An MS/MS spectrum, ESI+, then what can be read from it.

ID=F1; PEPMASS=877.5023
(80.9471,0.01)
(89.0580,0.01) <C4H9O2+>
(133.0842,0.03)
(177.1087,0.01)
(213.0891,0.01)
(221.1376,0.01)
(354.2171,0.01)
(856.5160,0.01)
(858.5201,0.01)
(873.5255,0.01)
(873.5688,0.01)
(874.5481,0.01)
(877.5009,1.00)
Call: Tentatively OCCOCCOCCOCCOCCOCCOCCOCCOCCOCCOCCOCCOCCOCCOCCOCCOCCOCCOCCO (C38H78O20, [M+Na]+). Class: Organooxygen compounds. This ion alone may not settle the call. Eluted at 3.9 min.

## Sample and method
Organism or sample type: Homo sapiens
MS platform: maXis
Clinical group: Crohn's disease
Material: feces
Project: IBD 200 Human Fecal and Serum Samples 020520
